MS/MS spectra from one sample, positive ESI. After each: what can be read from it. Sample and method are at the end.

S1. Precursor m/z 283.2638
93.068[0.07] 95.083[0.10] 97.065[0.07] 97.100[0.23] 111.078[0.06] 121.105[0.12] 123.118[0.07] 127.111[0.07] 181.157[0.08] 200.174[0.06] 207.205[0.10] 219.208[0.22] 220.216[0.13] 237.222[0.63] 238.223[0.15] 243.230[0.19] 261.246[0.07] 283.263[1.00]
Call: Probably FA 16:1 ethyl ester, C18H34O2, as [M+H]+. RT 7.2 min.
Peaks: 283.263 = C18H35O2+ precursor; 243.230 = C15H31O2+ loss of C3H4; 237.222 = C16H29O+ loss of C2H6O; 181.157 = C12H21O+; 127.111 = C8H15O+; 123.118 = C9H15+; 97.100 = C7H13+; 97.065 = C6H9O+

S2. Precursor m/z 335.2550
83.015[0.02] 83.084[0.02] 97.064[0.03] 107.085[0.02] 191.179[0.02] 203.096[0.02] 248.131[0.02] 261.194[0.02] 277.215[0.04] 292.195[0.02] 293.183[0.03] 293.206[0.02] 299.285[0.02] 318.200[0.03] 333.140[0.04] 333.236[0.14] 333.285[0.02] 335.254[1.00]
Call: Ion formula C19H36NaO3+; adduct and structure open. Another ion of the same compound would help confirm this. RT 7.2 min.

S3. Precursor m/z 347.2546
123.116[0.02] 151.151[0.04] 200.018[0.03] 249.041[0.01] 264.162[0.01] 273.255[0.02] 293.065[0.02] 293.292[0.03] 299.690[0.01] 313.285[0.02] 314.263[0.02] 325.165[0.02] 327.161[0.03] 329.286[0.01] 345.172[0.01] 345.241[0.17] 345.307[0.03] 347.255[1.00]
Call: Ion formula C20H36NaO3+; adduct and structure open. Another ion of the same compound would help confirm this. RT 7.2 min.

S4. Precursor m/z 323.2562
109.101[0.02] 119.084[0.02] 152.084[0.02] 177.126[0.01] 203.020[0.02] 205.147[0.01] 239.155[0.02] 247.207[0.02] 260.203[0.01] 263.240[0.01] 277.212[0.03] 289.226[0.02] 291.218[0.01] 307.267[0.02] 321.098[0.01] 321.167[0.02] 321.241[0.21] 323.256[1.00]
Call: Ion formula C20H35O3+; adduct and structure open. This scan alone may not settle the call. RT 7.2 min.

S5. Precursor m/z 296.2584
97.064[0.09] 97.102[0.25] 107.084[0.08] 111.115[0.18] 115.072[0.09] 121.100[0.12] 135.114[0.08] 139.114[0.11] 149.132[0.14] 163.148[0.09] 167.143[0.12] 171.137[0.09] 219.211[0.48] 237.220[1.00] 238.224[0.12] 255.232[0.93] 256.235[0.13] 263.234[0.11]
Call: Ion formula probably C18H34NO2+. This scan alone may not settle the call. RT 7.2 min.
Peaks: 255.232 = C16H31O2+ loss of C2H3N; 237.220 = C16H29O+ loss of C2H5NO; 219.211 = C16H27+ loss of C2H7NO2; 171.137 = C10H19O2+; 167.143 = C11H19O+; 163.148 = C12H19+; 149.132 = C11H17+; 121.100 = C9H13+; 97.102 = C7H13+; 97.064 = C6H9O+

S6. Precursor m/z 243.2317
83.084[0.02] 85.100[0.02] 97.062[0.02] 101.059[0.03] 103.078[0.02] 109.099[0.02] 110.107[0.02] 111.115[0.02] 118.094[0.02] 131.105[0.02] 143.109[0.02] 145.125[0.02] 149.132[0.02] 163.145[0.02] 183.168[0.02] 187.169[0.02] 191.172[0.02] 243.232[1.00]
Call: Ion formula C15H31O2+; adduct and structure open. May be an in-source fragment. RT 7.2 min.

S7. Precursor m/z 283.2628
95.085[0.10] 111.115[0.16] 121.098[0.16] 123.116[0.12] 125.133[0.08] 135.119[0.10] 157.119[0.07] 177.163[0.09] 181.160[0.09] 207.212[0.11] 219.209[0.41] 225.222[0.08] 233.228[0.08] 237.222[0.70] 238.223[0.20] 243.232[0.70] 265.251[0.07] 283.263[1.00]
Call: Ion formula C18H35O2+; adduct and structure open. Likely class: Fatty Acyls. RT 7.2 min.
Peaks: 283.263 = C18H35O2+ precursor; 265.251 = C18H33O+ loss of H2O; 243.232 = C15H31O2+ loss of C3H4; 237.222 = C16H29O+ loss of C2H6O; 225.222 = C15H29O+ loss of C3H6O; 219.209 = C16H27+ loss of C2H8O2; 125.133 = C9H17+; 123.116 = C9H15+; 95.085 = C7H11+

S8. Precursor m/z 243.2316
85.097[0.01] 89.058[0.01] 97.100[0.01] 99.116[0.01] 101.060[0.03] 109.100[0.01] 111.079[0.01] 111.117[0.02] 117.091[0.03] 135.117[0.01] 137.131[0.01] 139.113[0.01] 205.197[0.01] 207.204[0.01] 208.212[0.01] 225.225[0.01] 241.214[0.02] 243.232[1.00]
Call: Ion C15H31O2+, likely [M+H]+ of C15H30O2; structure open. RT 7.3 min.

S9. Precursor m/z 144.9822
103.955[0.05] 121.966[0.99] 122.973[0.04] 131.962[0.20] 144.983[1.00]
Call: Likely inorganic or metal-containing ion. RT 7.2 min.

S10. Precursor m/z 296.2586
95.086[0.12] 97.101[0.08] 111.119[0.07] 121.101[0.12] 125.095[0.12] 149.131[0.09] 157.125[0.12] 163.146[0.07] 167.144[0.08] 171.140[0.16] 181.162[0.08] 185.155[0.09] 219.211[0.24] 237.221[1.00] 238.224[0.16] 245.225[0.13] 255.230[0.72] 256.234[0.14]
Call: Ion formula probably C18H34NO2+. This scan alone may not settle the call. RT 7.2 min.
Peaks: 255.230 = C16H31O2+ loss of C2H3N; 237.221 = C16H29O+ loss of C2H5NO; 219.211 = C16H27+ loss of C2H7NO2; 149.131 = C11H17+; 125.095 = C8H13O+; 121.101 = C9H13+; 97.101 = C7H13+; 95.086 = C7H11+

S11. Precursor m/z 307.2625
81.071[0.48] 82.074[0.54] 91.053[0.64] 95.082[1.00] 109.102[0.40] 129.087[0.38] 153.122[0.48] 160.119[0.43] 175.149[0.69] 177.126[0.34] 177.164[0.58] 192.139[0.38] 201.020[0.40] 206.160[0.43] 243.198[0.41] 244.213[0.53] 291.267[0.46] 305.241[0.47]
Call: Ion formula probably C20H35O2+. RT 7.2 min.

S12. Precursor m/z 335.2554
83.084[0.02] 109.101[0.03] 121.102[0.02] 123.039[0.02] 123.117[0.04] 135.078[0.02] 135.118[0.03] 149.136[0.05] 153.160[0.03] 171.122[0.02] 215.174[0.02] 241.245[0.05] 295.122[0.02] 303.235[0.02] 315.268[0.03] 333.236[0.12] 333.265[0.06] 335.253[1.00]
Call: Fragments with one fitting formula: 135.118 C10H15+, 123.117 C9H15+, 121.102 C9H13+, 109.101 C8H13+, 83.084 C6H11+. No formula scored well. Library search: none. RT 7.2 min.

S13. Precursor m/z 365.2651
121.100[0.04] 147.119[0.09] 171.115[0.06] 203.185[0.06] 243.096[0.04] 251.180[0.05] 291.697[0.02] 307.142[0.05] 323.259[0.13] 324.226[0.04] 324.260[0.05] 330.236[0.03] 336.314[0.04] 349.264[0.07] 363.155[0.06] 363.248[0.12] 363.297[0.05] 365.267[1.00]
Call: Ion formula probably C20H38NaO4+. This scan alone may not settle the call. RT 7.2 min.

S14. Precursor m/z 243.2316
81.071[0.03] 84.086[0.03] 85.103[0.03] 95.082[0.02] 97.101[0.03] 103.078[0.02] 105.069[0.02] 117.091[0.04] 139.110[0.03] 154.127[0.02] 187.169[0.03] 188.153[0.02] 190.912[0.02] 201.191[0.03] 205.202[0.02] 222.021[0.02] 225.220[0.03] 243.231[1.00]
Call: Ion C15H31O2+, likely [M+H]+ of C15H30O2; structure open. RT 7.3 min.

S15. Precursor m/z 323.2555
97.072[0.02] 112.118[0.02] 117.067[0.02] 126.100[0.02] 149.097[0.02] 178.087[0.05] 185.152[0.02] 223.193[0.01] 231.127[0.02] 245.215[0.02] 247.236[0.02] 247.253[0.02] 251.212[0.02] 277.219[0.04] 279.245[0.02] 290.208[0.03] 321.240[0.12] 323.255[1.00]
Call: Ion formula C20H35O3+; adduct and structure open. This scan alone may not settle the call. RT 7.2 min.

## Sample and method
Organism or sample type: Homo sapiens
Mass spectrometer: maXis
Preparation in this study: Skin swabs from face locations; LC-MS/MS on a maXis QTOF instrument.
Run details: treatment: Colgate facial cleanser; material: facial skin swab; time: day 14, 88 hours after use
Data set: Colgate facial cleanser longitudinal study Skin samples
